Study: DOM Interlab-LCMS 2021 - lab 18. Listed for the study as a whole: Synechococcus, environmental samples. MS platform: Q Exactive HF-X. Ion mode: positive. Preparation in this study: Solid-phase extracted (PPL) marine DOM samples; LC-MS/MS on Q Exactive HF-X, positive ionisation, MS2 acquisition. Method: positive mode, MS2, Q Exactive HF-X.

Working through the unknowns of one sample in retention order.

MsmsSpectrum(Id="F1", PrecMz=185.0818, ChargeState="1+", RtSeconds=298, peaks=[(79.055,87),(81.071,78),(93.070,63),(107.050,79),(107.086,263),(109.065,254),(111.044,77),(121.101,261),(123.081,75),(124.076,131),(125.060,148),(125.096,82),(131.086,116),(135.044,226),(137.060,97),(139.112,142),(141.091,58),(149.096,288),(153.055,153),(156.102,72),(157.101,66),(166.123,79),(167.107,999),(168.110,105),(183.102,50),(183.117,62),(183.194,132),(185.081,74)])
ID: Composition C9H13O4+; not identified further.

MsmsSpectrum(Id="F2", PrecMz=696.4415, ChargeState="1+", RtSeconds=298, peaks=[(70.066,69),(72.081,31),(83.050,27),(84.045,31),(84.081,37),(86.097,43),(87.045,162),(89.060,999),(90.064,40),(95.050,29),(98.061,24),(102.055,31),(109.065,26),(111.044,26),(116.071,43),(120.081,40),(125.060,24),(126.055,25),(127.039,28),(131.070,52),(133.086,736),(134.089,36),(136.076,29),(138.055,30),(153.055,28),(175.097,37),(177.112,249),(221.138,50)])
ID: Likely HO-PEG15-OH, OCCOCCOCCOCCOCCOCCOCCOCCOCCOCCOCCOCCOCCOCCOCCO (C30H62O16, [M+NH4]+). Likely class: Organooxygen compounds.
Ranked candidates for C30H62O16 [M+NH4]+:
- HO-PEG15-OH, OCCOCCOCCOCCOCCOCCOCCOCCOCCOCCOCCOCCOCCOCCOCCO (85%)
- other (15%)
Fragment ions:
- 87.045 C4H7O2+
- 89.060 C4H9O2+ (piece *CCOCCO)
- 131.070 C6H11O3+
- 133.086 C6H13O3+ (piece *CCOCCOCCO)
- 177.112 C8H17O4+ (piece *CCOCCOCCOCCO)
- 221.138 C10H21O5+ (piece *CCOCCOCCOCCOCCO)

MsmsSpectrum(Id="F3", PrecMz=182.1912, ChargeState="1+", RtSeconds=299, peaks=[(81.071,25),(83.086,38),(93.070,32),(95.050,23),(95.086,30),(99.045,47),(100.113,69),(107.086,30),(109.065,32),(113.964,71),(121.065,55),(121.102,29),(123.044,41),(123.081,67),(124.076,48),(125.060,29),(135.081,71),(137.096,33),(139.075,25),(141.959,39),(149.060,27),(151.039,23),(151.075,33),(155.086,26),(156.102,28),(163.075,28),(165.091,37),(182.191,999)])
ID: Composition C12H24N+; not identified further.

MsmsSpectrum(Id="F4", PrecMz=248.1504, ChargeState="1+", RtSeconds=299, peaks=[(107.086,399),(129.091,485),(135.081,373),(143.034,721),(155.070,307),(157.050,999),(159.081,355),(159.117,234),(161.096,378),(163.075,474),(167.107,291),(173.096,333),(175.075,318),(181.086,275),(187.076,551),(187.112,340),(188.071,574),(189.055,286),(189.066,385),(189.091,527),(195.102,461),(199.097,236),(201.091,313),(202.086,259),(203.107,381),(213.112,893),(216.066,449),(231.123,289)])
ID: Tentative composition C11H22NO5+.

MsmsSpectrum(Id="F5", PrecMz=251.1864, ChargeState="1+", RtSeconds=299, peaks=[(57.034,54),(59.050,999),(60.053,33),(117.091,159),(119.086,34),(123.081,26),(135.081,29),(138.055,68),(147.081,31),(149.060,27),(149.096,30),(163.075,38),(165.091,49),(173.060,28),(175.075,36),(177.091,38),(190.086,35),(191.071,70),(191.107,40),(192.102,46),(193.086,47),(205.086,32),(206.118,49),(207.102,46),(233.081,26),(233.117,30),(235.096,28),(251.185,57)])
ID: Tentatively Tetrapropylene glycol, CC(O)COC(C)COC(C)COC(C)CO (C12H26O5, [M+H]+). Likely class: Organooxygen compounds.
Ranked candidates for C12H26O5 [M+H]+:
- Tetrapropylene glycol, CC(O)COC(C)COC(C)COC(C)CO (69%)
- CC(O)COC(C)COCC(C)OCC(C)O (4%)
- other (27%)
Fragment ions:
- 57.034 C3H5O+
- 59.050 C3H7O+
- 117.091 C6H13O2+
- 251.185 precursor

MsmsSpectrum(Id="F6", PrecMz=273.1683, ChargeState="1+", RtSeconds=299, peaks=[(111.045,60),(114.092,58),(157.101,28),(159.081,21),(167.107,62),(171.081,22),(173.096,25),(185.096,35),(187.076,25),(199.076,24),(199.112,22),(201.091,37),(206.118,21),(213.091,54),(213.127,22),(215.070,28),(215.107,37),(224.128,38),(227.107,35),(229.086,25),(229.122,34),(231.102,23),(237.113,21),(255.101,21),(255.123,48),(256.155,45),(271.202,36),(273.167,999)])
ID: Tentative composition C12H26NaO5+. Another ion of the same compound would help confirm this.

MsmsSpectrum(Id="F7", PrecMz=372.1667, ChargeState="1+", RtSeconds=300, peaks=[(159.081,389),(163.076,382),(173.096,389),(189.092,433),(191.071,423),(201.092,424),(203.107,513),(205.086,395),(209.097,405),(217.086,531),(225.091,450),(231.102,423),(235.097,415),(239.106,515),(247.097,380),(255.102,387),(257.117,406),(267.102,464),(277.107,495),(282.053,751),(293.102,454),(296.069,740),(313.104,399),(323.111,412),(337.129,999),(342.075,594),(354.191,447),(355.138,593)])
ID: Likely formula C17H22O8 ([M+NH4]+, ion C17H26NO8+). A better scan would help confirm this.
Ranked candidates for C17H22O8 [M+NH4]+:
- Fusarenon X, CC(=O)OC1C(O)C2OC3C=C(C)C(=O)C(O)C3(CO)C1(C)C21CO1 (31%)
- other (69%)
Fragment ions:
- 159.081 C11H11O+
- 163.076 C10H11O2+
- 173.096 C12H13O+
- 189.092 C12H13O2+
- 191.071 C11H11O3+
- 201.092 C13H13O2+
- 203.107 C13H15O2+
- 205.086 C12H13O3+
- 209.097 C15H13O+
- 225.091 C15H13O2+
- 231.102 C14H15O3+
- 235.097 C13H15O4+
- 239.106 C16H15O2+
- 247.097 C14H15O4+
- 255.102 C16H15O3+
- 257.117 C16H17O3+
- 277.107 C15H17O5+ (C2H9NO3 lost)
- 293.102 C15H17O6+ (C2H9NO2 lost)
- 323.111 C16H19O7+ (CH7NO lost)
- 337.129 C17H21O7+ (H2O + NH3 lost)
- 355.138 C17H23O8+ (NH3 lost)

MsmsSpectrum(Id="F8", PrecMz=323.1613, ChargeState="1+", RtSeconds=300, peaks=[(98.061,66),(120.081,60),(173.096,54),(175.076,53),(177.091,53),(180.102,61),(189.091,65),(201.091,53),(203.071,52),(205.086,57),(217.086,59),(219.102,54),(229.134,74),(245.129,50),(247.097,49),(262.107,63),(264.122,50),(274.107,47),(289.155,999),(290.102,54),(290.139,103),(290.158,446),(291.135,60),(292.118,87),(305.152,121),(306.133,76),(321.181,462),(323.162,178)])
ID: Tentative composition C16H23N2O5+.

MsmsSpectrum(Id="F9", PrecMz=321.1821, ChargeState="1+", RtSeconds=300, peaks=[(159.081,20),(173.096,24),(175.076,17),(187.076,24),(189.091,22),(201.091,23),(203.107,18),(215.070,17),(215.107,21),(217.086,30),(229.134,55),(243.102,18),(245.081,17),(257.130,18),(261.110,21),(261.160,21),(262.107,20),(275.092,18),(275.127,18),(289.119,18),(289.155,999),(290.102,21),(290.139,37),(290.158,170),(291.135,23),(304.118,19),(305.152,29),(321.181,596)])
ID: Formula candidates: C17H25N2O4+ 0.30. Losses from the precursor: CH4O to 289.155.

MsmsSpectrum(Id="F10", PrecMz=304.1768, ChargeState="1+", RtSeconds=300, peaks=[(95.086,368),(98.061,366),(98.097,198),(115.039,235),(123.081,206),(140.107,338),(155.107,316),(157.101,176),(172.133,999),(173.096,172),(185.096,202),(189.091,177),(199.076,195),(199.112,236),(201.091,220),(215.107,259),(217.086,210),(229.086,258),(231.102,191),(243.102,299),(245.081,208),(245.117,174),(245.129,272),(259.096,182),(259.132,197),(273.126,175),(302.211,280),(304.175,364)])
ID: Formula candidates: C14H26NO6+ 0.12. Losses from the precursor: C5H8O4 to 172.133. Small ions: 157.101 C12H13+, 115.039 C5H7O3+, 98.097 C6H12N+, 98.061 C5H8NO+, 95.086 C7H11+.

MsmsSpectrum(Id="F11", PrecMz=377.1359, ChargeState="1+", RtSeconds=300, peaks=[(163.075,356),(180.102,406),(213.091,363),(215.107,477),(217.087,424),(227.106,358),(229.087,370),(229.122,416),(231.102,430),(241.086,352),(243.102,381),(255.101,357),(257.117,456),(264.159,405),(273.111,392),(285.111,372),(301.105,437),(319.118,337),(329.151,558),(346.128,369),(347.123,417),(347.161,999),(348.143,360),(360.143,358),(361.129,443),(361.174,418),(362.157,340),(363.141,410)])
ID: Likely calcium adduct ion: CaC15H26N2O5Na+.

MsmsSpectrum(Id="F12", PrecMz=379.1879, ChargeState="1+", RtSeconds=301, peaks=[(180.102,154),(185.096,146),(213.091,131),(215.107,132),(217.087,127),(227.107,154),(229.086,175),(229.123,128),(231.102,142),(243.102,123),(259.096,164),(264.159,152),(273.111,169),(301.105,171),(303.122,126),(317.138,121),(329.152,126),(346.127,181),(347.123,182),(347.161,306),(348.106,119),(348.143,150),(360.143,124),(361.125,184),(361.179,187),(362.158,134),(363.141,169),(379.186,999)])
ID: Tentative composition C19H27N2O6+.
Fragment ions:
- 180.102 C10H14NO2+
- 185.096 C13H13O+
- 213.091 C14H13O2+
- 215.107 C14H15O2+
- 217.087 C13H13O3+
- 227.107 C15H15O2+
- 229.086 C14H13O3+
- 229.123 C15H17O2+
- 231.102 C14H15O3+
- 243.102 C15H15O3+
- 259.096 C15H15O4+
- 264.159 C15H22NO3+
- 317.138 C18H21O5+ (CH6N2O lost)
- 329.152 C18H21N2O4+ (CH6O2 lost)
- 347.161 C18H23N2O5+ (CH4O lost)
- 348.143 C18H22NO6+ (CH5N lost)
- 379.186 precursor

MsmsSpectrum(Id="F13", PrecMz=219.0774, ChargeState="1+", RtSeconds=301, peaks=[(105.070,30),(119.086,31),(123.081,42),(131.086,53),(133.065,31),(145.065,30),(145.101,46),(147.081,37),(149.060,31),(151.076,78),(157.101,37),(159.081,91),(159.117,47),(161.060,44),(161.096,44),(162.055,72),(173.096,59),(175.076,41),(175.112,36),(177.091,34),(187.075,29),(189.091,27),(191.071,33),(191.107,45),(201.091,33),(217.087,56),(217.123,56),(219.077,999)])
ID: Tentative composition C11H11N2O3+.

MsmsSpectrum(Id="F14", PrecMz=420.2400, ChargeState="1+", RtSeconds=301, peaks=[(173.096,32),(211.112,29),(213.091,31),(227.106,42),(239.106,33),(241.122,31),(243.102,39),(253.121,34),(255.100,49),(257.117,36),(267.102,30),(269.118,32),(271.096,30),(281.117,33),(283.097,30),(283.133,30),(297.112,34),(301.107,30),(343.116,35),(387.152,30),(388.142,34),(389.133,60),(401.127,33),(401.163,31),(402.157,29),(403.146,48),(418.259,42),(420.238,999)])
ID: Tentative composition C23H34NO6+.

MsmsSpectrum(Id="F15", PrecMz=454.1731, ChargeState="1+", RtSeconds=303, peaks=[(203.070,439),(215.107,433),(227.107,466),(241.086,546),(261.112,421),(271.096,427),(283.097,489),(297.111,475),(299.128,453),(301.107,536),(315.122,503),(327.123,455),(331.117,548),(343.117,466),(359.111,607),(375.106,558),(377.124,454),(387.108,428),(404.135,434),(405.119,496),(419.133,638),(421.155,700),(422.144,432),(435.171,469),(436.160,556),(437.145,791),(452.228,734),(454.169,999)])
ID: Tentative composition C21H28NO10+.
Fragment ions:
- 203.070 C12H11O3+
- 215.107 C14H15O2+
- 227.107 C15H15O2+
- 241.086 C15H13O3+
- 261.112 C15H17O4+
- 271.096 C16H15O4+
- 297.111 C18H17O4+
- 299.128 C18H19O4+
- 301.107 C17H17O5+
- 315.122 C18H19O5+
- 327.123 C19H19O5+
- 331.117 C18H19O6+
- 343.117 C19H19O6+
- 375.106 C19H19O8+ (C2H9NO2 lost)
- 377.124 C19H21O8+ (C2H7NO2 lost)
- 387.108 C20H19O8+ (CH9NO2 lost)
- 404.135 C20H22NO8+ (CH6O2 lost)
- 405.119 C20H21O9+ (CH7NO lost)
- 419.133 C21H23O9+ (H2O + NH3 lost)
- 422.144 C20H24NO9+ (CH4O lost)
- 436.160 C21H26NO9+ (H2O lost)
- 437.145 C21H25O10+ (NH3 lost)
- 454.169 precursor

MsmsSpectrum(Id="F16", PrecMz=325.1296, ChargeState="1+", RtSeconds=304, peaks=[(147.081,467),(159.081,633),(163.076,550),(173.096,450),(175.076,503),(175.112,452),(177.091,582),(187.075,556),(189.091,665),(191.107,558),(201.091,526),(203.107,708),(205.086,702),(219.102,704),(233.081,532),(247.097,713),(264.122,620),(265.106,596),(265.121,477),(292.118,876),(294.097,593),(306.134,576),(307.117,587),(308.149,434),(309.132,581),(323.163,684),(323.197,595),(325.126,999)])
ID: Likely formula C16H20O7 ([M+H]+, ion C16H21O7+).
Fragment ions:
- 147.081 C10H11O+
- 159.081 C11H11O+
- 163.076 C10H11O2+
- 173.096 C12H13O+
- 175.076 C11H11O2+
- 175.112 C12H15O+
- 177.091 C11H13O2+
- 187.075 C12H11O2+
- 189.091 C12H13O2+
- 191.107 C12H15O2+
- 201.091 C13H13O2+
- 203.107 C13H15O2+
- 205.086 C12H13O3+
- 219.102 C13H15O3+
- 233.081 C13H13O4+ (C3H8O3 lost)
- 247.097 C14H15O4+ (C2H6O3 lost)
- 265.106 C14H17O5+ (C2H4O2 lost)
- 307.117 C16H19O6+ (H2O lost)
- 325.126 precursor

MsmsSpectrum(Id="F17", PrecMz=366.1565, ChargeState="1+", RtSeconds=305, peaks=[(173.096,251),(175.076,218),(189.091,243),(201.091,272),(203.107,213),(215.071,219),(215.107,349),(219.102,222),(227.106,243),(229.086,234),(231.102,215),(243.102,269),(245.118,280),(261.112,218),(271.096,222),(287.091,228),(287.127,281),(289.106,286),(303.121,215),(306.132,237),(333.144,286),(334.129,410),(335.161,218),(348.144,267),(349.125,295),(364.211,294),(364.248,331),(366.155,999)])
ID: Tentative composition C18H24NO7+.
Fragment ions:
- 173.096 C12H13O+
- 175.076 C11H11O2+
- 189.091 C12H13O2+
- 201.091 C13H13O2+
- 203.107 C13H15O2+
- 215.071 C13H11O3+
- 215.107 C14H15O2+
- 219.102 C13H15O3+
- 227.106 C15H15O2+
- 229.086 C14H13O3+
- 231.102 C14H15O3+
- 243.102 C15H15O3+
- 245.118 C15H17O3+
- 261.112 C15H17O4+
- 271.096 C16H15O4+ (C2H9NO3 lost)
- 287.091 C16H15O5+ (C2H9NO2 lost)
- 334.129 C17H20NO6+ (CH4O lost)
- 348.144 C18H22NO6+ (H2O lost)
- 366.155 precursor

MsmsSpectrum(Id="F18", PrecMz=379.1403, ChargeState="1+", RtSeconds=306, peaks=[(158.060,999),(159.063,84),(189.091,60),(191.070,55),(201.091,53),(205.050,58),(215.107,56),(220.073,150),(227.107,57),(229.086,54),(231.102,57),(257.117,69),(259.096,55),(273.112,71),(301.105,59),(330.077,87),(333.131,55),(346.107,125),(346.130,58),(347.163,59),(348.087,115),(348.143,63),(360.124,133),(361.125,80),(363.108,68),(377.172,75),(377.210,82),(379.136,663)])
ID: Composition C19H23O8+; not identified further. A better scan would help confirm this.

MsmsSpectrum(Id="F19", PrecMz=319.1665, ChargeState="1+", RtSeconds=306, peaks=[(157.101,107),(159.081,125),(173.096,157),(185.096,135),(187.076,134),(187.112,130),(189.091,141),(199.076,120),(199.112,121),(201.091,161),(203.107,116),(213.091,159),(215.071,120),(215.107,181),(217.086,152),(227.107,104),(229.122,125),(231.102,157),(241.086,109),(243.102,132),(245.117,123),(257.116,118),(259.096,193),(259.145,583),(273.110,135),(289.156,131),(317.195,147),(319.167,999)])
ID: Losses from the precursor: CH2O to 289.156, C2H4O2 to 259.145. Small ions: 157.101 C12H13+.
